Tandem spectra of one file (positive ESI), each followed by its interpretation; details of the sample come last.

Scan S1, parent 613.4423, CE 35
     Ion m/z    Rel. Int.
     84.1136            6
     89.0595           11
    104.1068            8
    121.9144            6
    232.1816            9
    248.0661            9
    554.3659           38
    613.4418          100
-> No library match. No confident formula. Low-mass fragments fit 104.1068 C5H14NO+, 89.0595 C4H9O2+. Possible markers: 104.1068 (choline), 89.0595 (polyethylene glycol unit). RT = 3.8 min

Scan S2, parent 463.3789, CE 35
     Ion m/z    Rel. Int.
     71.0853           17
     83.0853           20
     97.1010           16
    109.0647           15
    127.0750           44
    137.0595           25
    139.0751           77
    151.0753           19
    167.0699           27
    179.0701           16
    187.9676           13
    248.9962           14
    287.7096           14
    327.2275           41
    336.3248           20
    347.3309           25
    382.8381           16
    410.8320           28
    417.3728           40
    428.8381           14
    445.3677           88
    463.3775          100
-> Best ion formula, uncertain: C29H51O4+. A better scan would help confirm this. Estimated probability 0.69. RT = 3.9 min.
Fragment ions: 71.0853: C5H11+; 83.0853: C6H11+; 97.1010: C7H13+; 109.0647: C7H9O+; 127.0750: C7H11O2+; 137.0595: C8H9O2+; 139.0751: C8H11O2+; 151.0753: C9H11O2+; 167.0699: C9H11O3+; 179.0701: C10H11O3+; 347.3309: C24H43O+; 417.3728: C28H49O2+ loss of CH2O2; 445.3677: C29H49O3+ loss of H2O; 463.3775: precursor
Ranked candidates for C29H50O4 [M+H]+: Alpha-Tocospiro A, CC(=O)C1(O)C(C)=C(C)C(=O)C12CCC(C)(CCCC(C)CCCC(C)CCCC(C)C)O2 (11%); none of these (89%)

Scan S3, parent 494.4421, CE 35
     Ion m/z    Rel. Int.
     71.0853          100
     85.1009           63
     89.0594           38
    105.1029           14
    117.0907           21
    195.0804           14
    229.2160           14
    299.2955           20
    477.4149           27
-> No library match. No confident formula. Neutral losses: NH3 to 477.4149. Low-mass fragments fit 117.0907 C6H13O2+, 89.0594 C4H9O2+, 85.1009 C6H13+, 71.0853 C5H11+. Possible markers: 89.0594 (polyethylene glycol unit). RT = 3.7 min

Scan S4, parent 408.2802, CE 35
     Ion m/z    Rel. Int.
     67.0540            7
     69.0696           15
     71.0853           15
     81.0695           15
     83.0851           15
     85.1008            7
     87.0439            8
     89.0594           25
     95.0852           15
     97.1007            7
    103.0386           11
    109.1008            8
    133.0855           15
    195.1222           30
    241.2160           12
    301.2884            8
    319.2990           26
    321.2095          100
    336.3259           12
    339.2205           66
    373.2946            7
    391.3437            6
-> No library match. No confident formula. Low-mass fragments fit 109.1008 C8H13+, 103.0386 C4H7O3+, 97.1007 C7H13+, 95.0852 C7H11+, 89.0594 C4H9O2+, 87.0439 C4H7O2+, 85.1008 C6H13+, 83.0851 C6H11+, 81.0695 C6H9+, 71.0853 C5H11+, 69.0696 C5H9+, 67.0540 C5H7+. Possible markers: 89.0594 (polyethylene glycol unit). The spectrum may be mixed. RT = 3.9 min

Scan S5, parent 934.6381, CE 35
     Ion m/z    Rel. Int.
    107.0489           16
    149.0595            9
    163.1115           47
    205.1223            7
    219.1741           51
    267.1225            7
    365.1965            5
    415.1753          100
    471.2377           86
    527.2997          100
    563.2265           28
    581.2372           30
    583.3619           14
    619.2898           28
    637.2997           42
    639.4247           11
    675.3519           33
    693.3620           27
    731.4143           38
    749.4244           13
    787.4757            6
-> [M+NH4]+ of C56H84O10; best candidate, uncertain: CC(C)(C)c1cc(CCC(=O)OCC(CO)(COC(=O)CCc2cc(C(C)(C)C)c(O)c(C(C)(C)C)c2)COC(=O)CCc2cc(C(C)(C)C)c(O)c(C(C)(C)C)c2)cc(C(C)(C)C)c1O. Estimated probability 0.53. RT = 3.8 min.
Fragment ions: 107.0489: C7H7O+; 149.0595: C9H9O2+; 163.1115: C11H15O+; 205.1223: C13H17O2+; 219.1741: C15H23O+; 267.1225: C14H19O5+; 415.1753: C23H27O7+; 471.2377: C27H35O7+; 527.2997: C31H43O7+; 581.2372: C32H37O10+; 583.3619: C35H51O7+; 637.2997: C36H45O10+; 639.4247: C39H59O7+; 693.3620: C40H53O10+; 749.4244: C44H61O10+
Ranked candidates for C56H84O10 [M+NH4]+: CC(C)(C)c1cc(CCC(=O)OCC(CO)(COC(=O)CCc2cc(C(C)(C)C)c(O)c(C(C)(C)C)c2)COC(=O)CCc2cc(C(C)(C)C)c(O)c(C(C)(C)C)c2)cc(C(C)(C)C)c1O (53%); none of these (47%)

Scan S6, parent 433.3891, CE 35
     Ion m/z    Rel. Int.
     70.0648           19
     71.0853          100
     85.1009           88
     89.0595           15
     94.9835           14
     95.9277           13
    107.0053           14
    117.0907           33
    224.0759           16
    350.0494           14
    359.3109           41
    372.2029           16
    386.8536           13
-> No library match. No confident formula. Low-mass fragments fit 117.0907 C6H13O2+, 89.0595 C4H9O2+, 85.1009 C6H13+, 71.0853 C5H11+, 70.0648 C4H8N+. Possible markers: 70.0648 (proline immonium). RT = 3.9 min

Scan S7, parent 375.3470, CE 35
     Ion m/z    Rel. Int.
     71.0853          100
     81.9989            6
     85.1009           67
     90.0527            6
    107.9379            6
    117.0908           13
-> Best ion formula, uncertain: C22H47O4+. A better scan would help confirm this. Estimated probability 0.83. RT = 3.7 min.
Fragment ions: 71.0853: C5H11+; 85.1009: C6H13+; 117.0908: C6H13O2+

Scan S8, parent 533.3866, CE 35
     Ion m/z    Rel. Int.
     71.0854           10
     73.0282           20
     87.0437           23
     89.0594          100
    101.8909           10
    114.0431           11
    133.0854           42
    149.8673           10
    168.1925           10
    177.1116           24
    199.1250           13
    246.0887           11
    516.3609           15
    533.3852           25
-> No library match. No confident formula. Low-mass fragments fit 89.0594 C4H9O2+, 87.0437 C4H7O2+, 73.0282 C3H5O2+, 71.0854 C5H11+. Possible markers: 89.0594 (polyethylene glycol unit). RT = 3.7 min

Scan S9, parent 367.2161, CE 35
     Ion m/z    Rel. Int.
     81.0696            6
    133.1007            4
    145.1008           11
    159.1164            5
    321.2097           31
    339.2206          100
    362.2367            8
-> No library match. Formula candidates: C18H31N4O2S+ (88% of fragment height). The first would be C18H30N4O2S as [M+H]+. Under C18H31N4O2S+: main product ions: 339.2206 C17H31N4OS+, 321.2097 C17H29N4S+, 159.1164 C12H15+, 145.1008 C11H13+, 81.0696 C6H9+. Neutral losses: CO to 339.2206, CH2O2 to 321.2097. RT = 3.8 min

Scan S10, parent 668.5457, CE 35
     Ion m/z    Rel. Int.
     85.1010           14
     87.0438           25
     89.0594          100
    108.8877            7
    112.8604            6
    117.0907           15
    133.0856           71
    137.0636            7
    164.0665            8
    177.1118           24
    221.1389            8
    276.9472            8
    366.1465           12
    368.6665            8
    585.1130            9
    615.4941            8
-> Best ion formula, uncertain: C39H74NO7+. Estimated probability 0.53. The spectrum may be mixed. RT = 3.7 min.
Fragment ions: 85.1010: C6H13+; 87.0438: C4H7O2+; 117.0907: C6H13O2+; 615.4941: C39H67O5+ loss of 2 H2O + NH3

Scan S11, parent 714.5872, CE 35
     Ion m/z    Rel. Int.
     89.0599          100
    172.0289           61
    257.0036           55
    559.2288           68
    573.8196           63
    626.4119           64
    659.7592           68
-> Best ion formula, uncertain: C41H80NO8+. RT = 3.8 min

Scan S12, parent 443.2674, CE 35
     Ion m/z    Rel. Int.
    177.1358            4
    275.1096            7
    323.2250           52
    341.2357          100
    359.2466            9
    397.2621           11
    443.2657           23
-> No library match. Formula candidates: C21H39N4O4S+ (91% of fragment height). The spectrum may be mixed. RT = 3.7 min

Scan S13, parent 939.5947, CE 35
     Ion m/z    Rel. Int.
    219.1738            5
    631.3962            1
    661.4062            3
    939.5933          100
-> Best ion formula, uncertain: C56H84NaO10+. Estimated probability 0.51. RT = 3.8 min.
Fragment ions: 219.1738: C15H23O+; 939.5933: precursor
Ranked candidates for C56H84O10 [M+Na]+: CC(C)(C)c1cc(CCC(=O)OCC(CO)(COC(=O)CCc2cc(C(C)(C)C)c(O)c(C(C)(C)C)c2)COC(=O)CCc2cc(C(C)(C)C)c(O)c(C(C)(C)C)c2)cc(C(C)(C)C)c1O (39%); none of these (61%)

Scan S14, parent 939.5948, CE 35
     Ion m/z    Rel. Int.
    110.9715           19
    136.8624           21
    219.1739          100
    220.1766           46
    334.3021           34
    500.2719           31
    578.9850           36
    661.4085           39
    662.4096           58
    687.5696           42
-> [M+Na]+ of C56H84O10; best candidate, uncertain: CC(C)(C)c1cc(CCC(=O)OCC(CO)(COC(=O)CCc2cc(C(C)(C)C)c(O)c(C(C)(C)C)c2)COC(=O)CCc2cc(C(C)(C)C)c(O)c(C(C)(C)C)c2)cc(C(C)(C)C)c1O. RT = 3.7 min

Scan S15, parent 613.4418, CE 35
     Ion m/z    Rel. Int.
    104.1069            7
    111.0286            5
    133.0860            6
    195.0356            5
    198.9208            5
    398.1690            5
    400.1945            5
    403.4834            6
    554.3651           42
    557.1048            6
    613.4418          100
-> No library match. No confident formula. Low-mass fragments fit 104.1069 C5H14NO+. Possible markers: 104.1069 (choline). RT = 3.9 min

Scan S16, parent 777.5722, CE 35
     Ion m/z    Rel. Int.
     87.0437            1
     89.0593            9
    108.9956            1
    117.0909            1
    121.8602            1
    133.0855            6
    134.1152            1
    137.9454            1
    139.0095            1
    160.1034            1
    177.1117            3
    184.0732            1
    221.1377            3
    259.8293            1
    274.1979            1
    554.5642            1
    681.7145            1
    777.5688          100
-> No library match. No confident formula. Low-mass fragments fit 117.0909 C6H13O2+, 89.0593 C4H9O2+, 87.0437 C4H7O2+. Possible markers: 89.0593 (polyethylene glycol unit). The spectrum may be mixed. RT = 3.8 min

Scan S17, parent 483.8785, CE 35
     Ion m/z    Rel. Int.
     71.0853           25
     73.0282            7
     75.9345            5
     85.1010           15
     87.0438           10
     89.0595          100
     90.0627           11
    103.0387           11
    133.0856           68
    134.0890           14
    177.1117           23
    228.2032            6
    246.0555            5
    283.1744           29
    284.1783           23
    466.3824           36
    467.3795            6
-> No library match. No confident formula. Low-mass fragments fit 103.0387 C4H7O3+, 89.0595 C4H9O2+, 87.0438 C4H7O2+, 85.1010 C6H13+, 73.0282 C3H5O2+, 71.0853 C5H11+. Possible markers: 89.0595 (polyethylene glycol unit). The spectrum may be mixed. RT = 3.7 min

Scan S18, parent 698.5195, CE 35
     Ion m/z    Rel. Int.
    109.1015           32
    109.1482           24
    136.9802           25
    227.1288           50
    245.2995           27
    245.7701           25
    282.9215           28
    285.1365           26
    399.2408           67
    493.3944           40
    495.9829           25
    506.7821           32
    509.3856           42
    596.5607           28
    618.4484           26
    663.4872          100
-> Best ion formula, uncertain: C39H72NO9+. A better scan would help confirm this. RT = 3.7 min

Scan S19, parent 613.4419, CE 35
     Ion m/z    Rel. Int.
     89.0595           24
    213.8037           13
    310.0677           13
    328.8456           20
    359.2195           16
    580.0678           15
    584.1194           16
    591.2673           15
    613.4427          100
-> Best ion formula, uncertain: C36H62NaO6+. A better scan would help confirm this. RT = 3.8 min

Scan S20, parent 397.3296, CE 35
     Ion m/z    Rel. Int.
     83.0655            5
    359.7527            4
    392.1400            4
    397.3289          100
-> Best ion formula, uncertain: C22H46NaO4+. This ion alone may not settle the call. RT = 3.7 min

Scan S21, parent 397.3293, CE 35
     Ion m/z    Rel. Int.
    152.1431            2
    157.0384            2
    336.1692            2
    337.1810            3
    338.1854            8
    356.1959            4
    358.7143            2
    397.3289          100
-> Best ion formula, uncertain: C22H46NaO4+. This ion alone may not settle the call. RT = 3.9 min

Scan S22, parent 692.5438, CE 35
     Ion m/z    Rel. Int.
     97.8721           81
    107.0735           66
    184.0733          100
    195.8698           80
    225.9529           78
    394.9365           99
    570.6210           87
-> Likely inorganic or metal-containing ion. Estimated probability 0.65. RT = 3.7 min

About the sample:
Organism: Homo sapiens
Mass spectrometer: Obitrap ID-X Tribrid
Material: tibial bone
Clinical group: deceased body donor
Method: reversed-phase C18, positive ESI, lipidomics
Time: 2-10 days (fresh, pre-placement)
Decomposition stage: Fresh
Title: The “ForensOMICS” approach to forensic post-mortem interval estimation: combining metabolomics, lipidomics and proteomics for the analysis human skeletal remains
